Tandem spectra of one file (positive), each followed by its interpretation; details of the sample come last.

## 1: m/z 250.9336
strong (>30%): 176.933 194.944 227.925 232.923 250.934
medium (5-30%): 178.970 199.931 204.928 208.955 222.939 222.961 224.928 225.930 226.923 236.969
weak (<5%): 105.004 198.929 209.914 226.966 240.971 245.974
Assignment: Likely inorganic or metal-containing ion. RT = 0.5 min

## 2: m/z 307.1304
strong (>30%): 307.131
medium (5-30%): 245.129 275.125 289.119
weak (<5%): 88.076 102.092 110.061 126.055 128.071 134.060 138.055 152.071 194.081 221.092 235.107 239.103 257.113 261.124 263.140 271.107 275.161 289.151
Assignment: Low-mass fragments fit 138.055 C7H8NO2+, 128.071 C6H10NO2+, 126.055 C6H8NO2+, 110.061 C6H8NO+, 102.092 C5H12NO+, 88.076 C4H10NO+. RT = 0.6 min

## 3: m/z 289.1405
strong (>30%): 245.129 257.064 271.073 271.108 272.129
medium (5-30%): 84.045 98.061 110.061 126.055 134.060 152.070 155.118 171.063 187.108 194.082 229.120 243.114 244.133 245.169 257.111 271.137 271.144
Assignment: Mass differences fit C2H4O2 to 229.120. Low-mass fragments fit 126.055 C6H8NO2+, 110.061 C6H8NO+, 98.061 C5H8NO+, 84.045 C4H6NO+. Often a marker: 84.045 (glutamate or glutamine fragment); isomers are possible. RT = 0.6 min

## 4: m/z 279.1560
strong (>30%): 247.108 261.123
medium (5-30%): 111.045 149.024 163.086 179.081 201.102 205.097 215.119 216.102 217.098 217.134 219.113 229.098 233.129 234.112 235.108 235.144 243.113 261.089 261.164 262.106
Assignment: Low-mass fragments fit 111.045 C6H7O2+. RT = 0.6 min

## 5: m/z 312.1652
strong (>30%): 117.055 [C5H9O3+]
medium (5-30%): 231.102 249.112 277.108 277.144 280.119 294.135 295.118
weak (<5%): 103.076 [C5H11O2+] 119.086 161.081 [C7H13O4+] 203.107 205.123 234.077 234.112 248.129 252.122 259.097 262.109 266.139 276.125 294.171
Assignment: Tentatively COC(=O)COCCOCCOCCOCC(=O)OC or a related isomer (C12H22O8, [M+NH4]+). RT = 4.5 min.
Possible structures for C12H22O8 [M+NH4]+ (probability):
  COC(=O)COCCOCCOCCOCC(=O)OC 17%
  O=C(O)CCOCCOCCOCCOCCC(=O)O 6%
  other 77%

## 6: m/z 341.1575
strong (>30%): 341.159 [C15H26NaO7+ precursor]
medium (5-30%): 81.071 [C6H9+] 105.070 [C8H9+] 107.086 [C8H11+] 113.024 [C5H5O3+] 121.065 [C8H9O+] 121.101 [C9H13+] 133.102 [C10H13+] 149.096 [C10H13O+] 157.102 [C12H13+] 161.097 [C11H13O+] 171.117 [C13H15+] 173.097 [C12H13O+] 175.112 [C12H15O+] 197.155 [C12H21O2+] 207.101 213.128 235.097 [C13H15O4+] 239.143 267.139 281.154 309.147
Assignment: Ion C15H26NaO7+, likely [M+Na]+ of C15H26O7; structure open. Another ion of the same compound would help confirm this. RT = 9.8 min

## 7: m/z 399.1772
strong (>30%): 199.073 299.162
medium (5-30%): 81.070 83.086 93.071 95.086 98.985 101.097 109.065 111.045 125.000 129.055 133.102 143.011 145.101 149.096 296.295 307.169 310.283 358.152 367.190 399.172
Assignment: Candidate ion formulas, none certain: C16H32O9P+ 0.19. Low-mass fragments fit 133.102 C10H13+, 129.055 C6H9O3+, 111.045 C6H7O2+, 109.065 C7H9O+, 101.097 C6H13O+, 95.086 C7H11+, 93.071 C7H9+, 83.086 C6H11+, 81.070 C6H9+. RT = 10.5 min

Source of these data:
Source given for the study: environmental samples
MS platform: Q Exactive
Preparation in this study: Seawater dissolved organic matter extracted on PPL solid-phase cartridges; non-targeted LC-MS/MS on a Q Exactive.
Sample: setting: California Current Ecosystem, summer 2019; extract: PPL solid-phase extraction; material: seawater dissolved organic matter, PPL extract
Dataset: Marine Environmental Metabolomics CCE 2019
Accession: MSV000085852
